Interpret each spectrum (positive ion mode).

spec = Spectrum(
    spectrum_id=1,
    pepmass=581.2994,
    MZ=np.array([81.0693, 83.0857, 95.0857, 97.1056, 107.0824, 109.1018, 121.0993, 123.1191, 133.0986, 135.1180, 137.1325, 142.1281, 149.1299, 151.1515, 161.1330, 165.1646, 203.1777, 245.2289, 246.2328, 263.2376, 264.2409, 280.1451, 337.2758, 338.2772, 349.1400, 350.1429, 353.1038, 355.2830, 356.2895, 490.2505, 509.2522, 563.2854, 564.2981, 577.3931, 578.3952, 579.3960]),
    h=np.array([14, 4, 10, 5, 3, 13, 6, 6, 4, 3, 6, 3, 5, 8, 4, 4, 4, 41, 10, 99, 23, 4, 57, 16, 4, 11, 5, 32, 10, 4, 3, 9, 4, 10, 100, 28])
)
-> Tentative composition C27H49O11S+. Retention 410 s.

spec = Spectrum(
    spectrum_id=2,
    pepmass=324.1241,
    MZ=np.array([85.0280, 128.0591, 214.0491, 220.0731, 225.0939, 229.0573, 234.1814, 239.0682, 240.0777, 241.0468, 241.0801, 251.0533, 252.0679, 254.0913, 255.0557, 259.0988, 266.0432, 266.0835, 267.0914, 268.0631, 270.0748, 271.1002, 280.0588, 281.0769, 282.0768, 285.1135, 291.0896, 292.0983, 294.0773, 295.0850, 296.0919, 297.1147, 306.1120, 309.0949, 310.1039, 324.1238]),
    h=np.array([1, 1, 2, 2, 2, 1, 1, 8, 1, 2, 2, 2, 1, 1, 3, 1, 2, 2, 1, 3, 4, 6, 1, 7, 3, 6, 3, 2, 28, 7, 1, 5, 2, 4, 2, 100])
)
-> Tentative composition C19H18NO4+. This scan alone may not settle the call. Retention 405 s.
Peaks:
85.0280 = C4H5O2+
214.0491 = C12H8NO3+
270.0748 = C15H12NO4+ (loss of C4H6)
271.1002 = C19H13NO+•
282.0768 = C16H12NO4+ (loss of C3H6)
285.1135 = C17H17O4+ (loss of C2HN)
291.0896 = C18H13NO3+•
294.0773 = C17H12NO4+ (loss of C2H6)
295.0850 = C17H13NO4+•
296.0919 = C17H14NO4+ (loss of C2H4)
306.1120 = C19H16NO3+ (loss of H2O)
324.1238 = C19H18NO4+ precursor

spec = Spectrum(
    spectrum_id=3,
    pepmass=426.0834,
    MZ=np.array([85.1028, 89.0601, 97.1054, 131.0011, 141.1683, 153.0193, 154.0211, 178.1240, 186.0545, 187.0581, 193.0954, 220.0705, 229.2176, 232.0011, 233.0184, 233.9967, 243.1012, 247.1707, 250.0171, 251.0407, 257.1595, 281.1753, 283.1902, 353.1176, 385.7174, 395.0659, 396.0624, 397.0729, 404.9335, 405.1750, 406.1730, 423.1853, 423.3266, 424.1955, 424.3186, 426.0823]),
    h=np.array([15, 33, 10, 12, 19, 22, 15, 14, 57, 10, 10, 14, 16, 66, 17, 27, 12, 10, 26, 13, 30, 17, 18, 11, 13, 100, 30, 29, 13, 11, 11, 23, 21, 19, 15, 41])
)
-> Small ions: 89.0601 C4H9O2+. Commonly read as 89.0601 (polyethylene glycol unit), though other structures fit. Retention 422 s.

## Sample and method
Species: Citrus sinensis
Instrument: maXis 4G
Preparation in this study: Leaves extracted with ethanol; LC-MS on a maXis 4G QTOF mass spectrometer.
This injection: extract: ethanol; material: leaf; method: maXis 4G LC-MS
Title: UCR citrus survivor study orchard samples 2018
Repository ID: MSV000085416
